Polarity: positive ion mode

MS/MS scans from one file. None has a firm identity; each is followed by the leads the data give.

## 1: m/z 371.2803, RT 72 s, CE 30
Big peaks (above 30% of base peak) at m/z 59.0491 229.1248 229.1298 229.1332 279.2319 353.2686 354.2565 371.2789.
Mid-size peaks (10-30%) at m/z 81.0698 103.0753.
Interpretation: Neutral losses: H2O to 353.2686. Fragments with one fitting formula: 103.0753 C5H11O2+, 81.0698 C6H9+, 59.0491 C3H7O+. No confident formula. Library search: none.

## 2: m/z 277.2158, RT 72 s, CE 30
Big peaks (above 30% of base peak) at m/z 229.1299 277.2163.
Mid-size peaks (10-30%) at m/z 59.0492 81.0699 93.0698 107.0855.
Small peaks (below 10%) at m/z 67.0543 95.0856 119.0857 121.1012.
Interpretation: Ion formula C18H29O2+; adduct and structure open. Estimated probability 1.00.
Annotated peaks: 59.0492: C3H7O+; 67.0543: C5H7+; 81.0699: C6H9+; 93.0698: C7H9+; 95.0856: C7H11+; 107.0855: C8H11+; 119.0857: C9H11+; 121.1012: C9H13+; 277.2163: C18H29O2+ (precursor)
Candidates for C18H28O2 [M+H]+, with the chance of each: 0.30 Bolandiol, CC12CCC3C4CCC(O)C=C4CCC3C1CCC2O; 0.07 COC(=O)C1(C)CCCC2(C)C3CCCC=C3CCC12; 0.63 not listed

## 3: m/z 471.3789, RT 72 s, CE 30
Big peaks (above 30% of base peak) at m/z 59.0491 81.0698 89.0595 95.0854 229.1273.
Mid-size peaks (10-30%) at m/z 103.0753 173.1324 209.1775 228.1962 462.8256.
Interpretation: Tentative composition C26H51N2O5+. This ion alone may not settle the call. Estimated probability 0.81.
Annotated peaks: 59.0491: C3H7O+; 81.0698: C6H9+; 95.0854: C7H11+; 103.0753: C5H11O2+; 173.1324: C13H17+; 228.1962: C13H26NO2+

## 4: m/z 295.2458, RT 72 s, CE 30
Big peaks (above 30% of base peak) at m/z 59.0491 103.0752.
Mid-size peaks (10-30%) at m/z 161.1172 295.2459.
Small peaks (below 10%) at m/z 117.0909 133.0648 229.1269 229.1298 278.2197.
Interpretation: Ion formula C18H32NO2+; adduct and structure open. The selected precursor is its M+1 isotope peak. Estimated probability 0.92.

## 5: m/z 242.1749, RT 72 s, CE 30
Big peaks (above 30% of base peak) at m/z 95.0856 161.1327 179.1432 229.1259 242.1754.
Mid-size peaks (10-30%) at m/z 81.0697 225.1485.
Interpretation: Ion formula C13H24NO3+; adduct and structure open. Possibly formed in the source. Estimated probability 0.91.
Annotated peaks: 81.0697: C6H9+; 95.0856: C7H11+; 161.1327: C12H17+; 179.1432: C12H19O+; 225.1485: C13H21O3+; 242.1754: C13H24NO3+ (precursor)

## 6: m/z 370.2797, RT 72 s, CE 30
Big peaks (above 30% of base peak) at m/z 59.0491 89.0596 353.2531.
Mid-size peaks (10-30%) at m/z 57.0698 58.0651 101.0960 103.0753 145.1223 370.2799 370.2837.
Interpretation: Tentative composition C17H40NO7+. Estimated probability 0.59.
Annotated peaks: 57.0698: C4H9+; 58.0651: C3H8N+; 59.0491: C3H7O+; 89.0596: C4H9O2+; 101.0960: C6H13O+; 103.0753: C5H11O2+; 145.1223: C8H17O2+; 353.2531: C17H37O7+; 370.2799: C17H40NO7+ (precursor); 370.2837: C17H40NO7+ (precursor)

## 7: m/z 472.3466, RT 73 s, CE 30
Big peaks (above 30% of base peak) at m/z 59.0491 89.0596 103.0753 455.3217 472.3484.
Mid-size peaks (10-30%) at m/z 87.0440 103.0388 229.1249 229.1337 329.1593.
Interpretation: Tentative composition C22H50NO9+. This spectrum alone may not be enough to confirm it. Estimated probability 0.59.
Annotated peaks: 59.0491: C3H7O+; 87.0440: C4H7O2+; 89.0596: C4H9O2+; 103.0388: C4H7O3+; 103.0753: C5H11O2+; 455.3217: C22H47O9+; 472.3484: C22H50NO9+ (precursor)
Candidates for C22H46O9 [M+NH4]+, with the chance of each: 0.10 CCCCCCOCCOCCOCCOCCOCCOCCOCCOCCO; 0.04 CCC(C)CCOCCOCCOCCOCCOCCOCCOCCOCCO; 0.86 not listed

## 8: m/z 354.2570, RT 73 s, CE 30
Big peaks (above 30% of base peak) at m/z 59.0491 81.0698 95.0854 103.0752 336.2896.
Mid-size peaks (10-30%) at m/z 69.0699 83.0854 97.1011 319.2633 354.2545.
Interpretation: Fragments with one fitting formula: 103.0752 C5H11O2+, 97.1011 C7H13+, 95.0854 C7H11+, 83.0854 C6H11+, 81.0698 C6H9+, 69.0699 C5H9+, 59.0491 C3H7O+. No confident formula. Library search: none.
